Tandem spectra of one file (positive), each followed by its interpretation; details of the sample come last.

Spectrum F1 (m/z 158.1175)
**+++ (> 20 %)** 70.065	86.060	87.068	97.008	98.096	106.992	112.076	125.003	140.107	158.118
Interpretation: Neutral losses: H2O to 140.107, C2H6O to 112.076, C2H4O2 to 98.096. C8H16NO2+; most likely C8H15NO2 as [M+H]+. No structure assigned. RT 0.7 min.

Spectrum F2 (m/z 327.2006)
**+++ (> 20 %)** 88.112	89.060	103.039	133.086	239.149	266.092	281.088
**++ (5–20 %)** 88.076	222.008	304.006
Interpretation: Fragments with one fitting formula: 103.039 C4H7O3+, 89.060 C4H9O2+, 88.112 C5H14N+, 88.076 C4H10NO+. No confident formula. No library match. RT 0.7 min.

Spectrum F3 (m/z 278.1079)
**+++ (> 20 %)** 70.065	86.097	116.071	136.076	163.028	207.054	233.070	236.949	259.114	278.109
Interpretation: Fragments with one fitting formula: 70.065 C4H8N+. No confident formula. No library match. RT 0.8 min.

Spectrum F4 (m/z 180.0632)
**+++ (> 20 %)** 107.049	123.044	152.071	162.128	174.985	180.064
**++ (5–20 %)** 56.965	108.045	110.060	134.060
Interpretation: Tentative composition C7H11NNaO3+. Another ion of the same compound would help confirm this. RT 0.6 min.

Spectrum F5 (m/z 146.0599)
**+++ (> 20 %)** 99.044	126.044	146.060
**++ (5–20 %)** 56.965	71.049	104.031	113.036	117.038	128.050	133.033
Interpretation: Neutral losses: H2O to 128.050. Tentative composition C9H8NO+. RT 0.7 min.

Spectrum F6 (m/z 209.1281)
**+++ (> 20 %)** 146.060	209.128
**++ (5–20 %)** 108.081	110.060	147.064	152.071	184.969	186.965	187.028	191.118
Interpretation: Neutral losses: H2O to 191.118. Composition C11H17N2O2+; not identified further. A better scan would help confirm this. RT 0.7 min.

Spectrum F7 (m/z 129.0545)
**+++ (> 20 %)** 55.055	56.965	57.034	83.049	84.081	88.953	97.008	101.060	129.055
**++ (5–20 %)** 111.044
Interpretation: Neutral losses: H2O to 111.044, CO to 101.060, CH2O2 to 83.049, C2H2O3 to 55.055. Fragments with one fitting formula: 83.049 C5H7O+, 57.034 C3H5O+, 55.055 C4H7+. No confident formula. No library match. RT 0.9 min.

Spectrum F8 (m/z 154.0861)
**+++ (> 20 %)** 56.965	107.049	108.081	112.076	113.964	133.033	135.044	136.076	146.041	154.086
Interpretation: Neutral losses: H2O to 136.076, C2H2O to 112.076, CH2O2 to 108.081. Composition C8H12NO2+; not identified further. RT 0.9 min.

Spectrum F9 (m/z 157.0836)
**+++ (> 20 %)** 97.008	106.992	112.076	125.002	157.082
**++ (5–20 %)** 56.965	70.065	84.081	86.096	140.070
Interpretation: Fragments with one fitting formula: 84.081 C5H10N+. No confident formula. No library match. RT 0.6 min.

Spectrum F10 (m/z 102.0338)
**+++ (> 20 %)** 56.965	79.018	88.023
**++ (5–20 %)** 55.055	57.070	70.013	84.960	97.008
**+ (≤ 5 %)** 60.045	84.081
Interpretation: No confident formula. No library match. RT 0.6 min.

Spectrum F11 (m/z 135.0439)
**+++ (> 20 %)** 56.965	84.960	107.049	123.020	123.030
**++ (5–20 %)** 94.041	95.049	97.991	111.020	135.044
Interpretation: Neutral losses: CO to 107.049. Tentative composition C8H7O2+. Some main peaks are unassigned, so the spectrum may be mixed. RT 0.8 min.

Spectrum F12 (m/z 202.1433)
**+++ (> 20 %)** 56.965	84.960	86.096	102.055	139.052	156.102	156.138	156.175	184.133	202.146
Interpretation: Neutral losses: H2O to 184.133, CH2O2 to 156.138, C2H6O to 156.102. C10H20NO3+; most likely C10H19NO3 as [M+H]+. No structure assigned. RT 0.8 min.

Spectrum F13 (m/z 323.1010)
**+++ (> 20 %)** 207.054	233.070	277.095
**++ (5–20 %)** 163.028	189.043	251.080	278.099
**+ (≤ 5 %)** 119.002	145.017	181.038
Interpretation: Reads as metal adduct ion. RT 0.6 min.

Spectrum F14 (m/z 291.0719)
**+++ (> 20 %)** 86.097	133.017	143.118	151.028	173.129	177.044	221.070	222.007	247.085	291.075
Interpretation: Fragments with one fitting formula: 86.097 C5H12N+. No confident formula. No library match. RT 0.6 min.

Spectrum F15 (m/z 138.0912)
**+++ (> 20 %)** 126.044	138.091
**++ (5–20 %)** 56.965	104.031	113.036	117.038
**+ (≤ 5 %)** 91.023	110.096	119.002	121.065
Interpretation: Neutral losses: NH3 to 121.065, CO to 110.096. Composition C8H12NO+; not identified further. A better scan would help confirm this. RT 0.6 min.

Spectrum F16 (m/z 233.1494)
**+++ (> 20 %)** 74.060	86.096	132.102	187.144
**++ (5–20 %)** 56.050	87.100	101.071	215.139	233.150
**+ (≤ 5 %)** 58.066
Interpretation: Neutral losses: CH2O2 to 187.144. C10H21N2O4+; most likely C10H20N2O4 as [M+H]+. No structure assigned. RT 0.6 min.
Candidates for C10H20N2O4 [M+H]+, with the chance of each: Threonylleucine, CC(C)CC(NC(=O)C(N)C(C)O)C(=O)O, p=0.30 | Thr-Ile, CCC(C)C(NC(=O)C(N)C(C)O)C(=O)O, p=0.10 | not listed, p=0.60

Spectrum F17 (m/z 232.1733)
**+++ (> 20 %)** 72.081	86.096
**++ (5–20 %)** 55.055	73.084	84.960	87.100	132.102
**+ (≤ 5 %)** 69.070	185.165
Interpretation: [M+H]+ of C11H22N2O3; a weak lead is ValylIsoleucine, CCC(C)C(NC(=O)C(N)C(C)C)C(=O)O or something close to it. What was isolated is the M+1 isotope of that ion. RT 0.9 min.

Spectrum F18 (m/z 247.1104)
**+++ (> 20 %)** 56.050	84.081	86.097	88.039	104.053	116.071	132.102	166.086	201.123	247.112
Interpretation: [M+H]+ of C10H18N2O3S; a weak lead is Methionylproline, CSCCC(N)C(=O)N1CCCC1C(=O)O or something close to it. RT 0.7 min.
Candidates for C10H18N2O3S [M+H]+, with the chance of each: Methionylproline, CSCCC(N)C(=O)N1CCCC1C(=O)O, p=0.66 | not listed, p=0.34

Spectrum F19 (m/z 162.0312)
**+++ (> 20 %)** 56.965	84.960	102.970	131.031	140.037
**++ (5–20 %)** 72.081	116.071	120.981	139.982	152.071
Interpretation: Reads as calcium adduct ion (CaC3H10N2O3+). RT 0.7 min.

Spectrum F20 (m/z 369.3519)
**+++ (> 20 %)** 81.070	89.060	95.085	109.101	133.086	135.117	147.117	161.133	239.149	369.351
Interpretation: Fragments with one fitting formula: 161.133 C12H17+, 147.117 C11H15+, 135.117 C10H15+, 109.101 C8H13+, 95.085 C7H11+, 89.060 C4H9O2+, 81.070 C6H9+. No confident formula. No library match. RT 0.7 min.

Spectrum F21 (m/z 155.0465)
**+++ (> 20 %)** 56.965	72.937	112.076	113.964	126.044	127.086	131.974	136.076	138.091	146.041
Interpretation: No confident formula. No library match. RT 0.9 min.

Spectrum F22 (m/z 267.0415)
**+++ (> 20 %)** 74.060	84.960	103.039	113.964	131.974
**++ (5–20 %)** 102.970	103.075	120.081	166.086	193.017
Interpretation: Reads as iron adduct ion (FeC10H15N2O3+). A better scan would help confirm this. RT 0.9 min.

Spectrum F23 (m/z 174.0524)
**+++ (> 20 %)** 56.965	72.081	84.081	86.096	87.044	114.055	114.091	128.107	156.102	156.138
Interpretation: Composition C8H9NNaO2+; not identified further. Another ion of the same compound would help confirm this. RT 0.6 min.

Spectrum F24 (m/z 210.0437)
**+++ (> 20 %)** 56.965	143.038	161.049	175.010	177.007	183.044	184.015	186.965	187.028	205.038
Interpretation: No confident formula. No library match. RT 0.9 min.

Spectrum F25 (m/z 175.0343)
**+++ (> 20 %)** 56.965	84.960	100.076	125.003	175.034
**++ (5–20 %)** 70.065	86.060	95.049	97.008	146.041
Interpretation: No confident formula. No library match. RT 0.8 min.

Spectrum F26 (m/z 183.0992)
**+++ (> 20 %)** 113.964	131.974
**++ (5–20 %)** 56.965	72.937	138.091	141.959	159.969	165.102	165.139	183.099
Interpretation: Reads as inorganic or metal-containing ion. RT 0.7 min.

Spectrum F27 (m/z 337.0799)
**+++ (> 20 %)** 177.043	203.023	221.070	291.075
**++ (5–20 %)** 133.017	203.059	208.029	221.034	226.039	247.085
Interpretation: Reads as metal adduct ion. RT 0.7 min.

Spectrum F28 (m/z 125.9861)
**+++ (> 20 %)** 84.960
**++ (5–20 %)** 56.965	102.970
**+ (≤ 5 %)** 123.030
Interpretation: Reads as calcium adduct ion (CaC3H4NO2+). RT 0.7 min.

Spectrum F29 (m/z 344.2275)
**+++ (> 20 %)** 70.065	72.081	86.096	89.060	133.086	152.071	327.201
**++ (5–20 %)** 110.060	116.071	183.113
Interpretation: Neutral losses: NH3 to 327.201. Tentative composition C14H34NO8+. RT 0.7 min.

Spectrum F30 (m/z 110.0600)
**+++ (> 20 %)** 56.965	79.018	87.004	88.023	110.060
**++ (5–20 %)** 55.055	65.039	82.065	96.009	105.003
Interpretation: Neutral losses: CO to 82.065, CH5N to 79.018, CH3NO to 65.039. Tentative composition C6H8NO+. A better scan would help confirm this. RT 0.7 min.

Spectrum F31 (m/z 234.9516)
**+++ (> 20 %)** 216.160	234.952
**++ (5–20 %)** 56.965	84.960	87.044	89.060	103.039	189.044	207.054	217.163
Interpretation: No confident formula. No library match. RT 0.8 min.

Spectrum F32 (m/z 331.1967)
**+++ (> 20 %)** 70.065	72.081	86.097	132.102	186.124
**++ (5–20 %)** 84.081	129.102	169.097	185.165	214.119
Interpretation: [M+H]+ of C14H26N4O5; a weak lead is Asn-Val-Val, CC(C)C(NC(=O)C(NC(=O)C(N)CC(N)=O)C(C)C)C(=O)O or something close to it. RT 0.8 min.
Candidates for C14H26N4O5 [M+H]+, with the chance of each: Asn-Val-Val, CC(C)C(NC(=O)C(NC(=O)C(N)CC(N)=O)C(C)C)C(=O)O, p=0.37 | not listed, p=0.63

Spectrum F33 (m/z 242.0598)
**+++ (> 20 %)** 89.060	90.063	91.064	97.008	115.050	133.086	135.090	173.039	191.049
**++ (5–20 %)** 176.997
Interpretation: Fragments with one fitting formula: 115.050 C4H7N2O2+, 89.060 C4H9O2+. Tentative formulas, best first: C9H12N3O3S+, score 0.08. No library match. RT 0.9 min.

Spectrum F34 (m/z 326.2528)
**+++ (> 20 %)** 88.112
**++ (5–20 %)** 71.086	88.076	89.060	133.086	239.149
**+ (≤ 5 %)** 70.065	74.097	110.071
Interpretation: Fragments with one fitting formula: 89.060 C4H9O2+, 88.112 C5H14N+, 88.076 C4H10NO+, 71.086 C5H11+. No confident formula. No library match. RT 0.6 min.

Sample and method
Sample origin: Homo sapiens
Mass spectrometer: Q Exactive
Study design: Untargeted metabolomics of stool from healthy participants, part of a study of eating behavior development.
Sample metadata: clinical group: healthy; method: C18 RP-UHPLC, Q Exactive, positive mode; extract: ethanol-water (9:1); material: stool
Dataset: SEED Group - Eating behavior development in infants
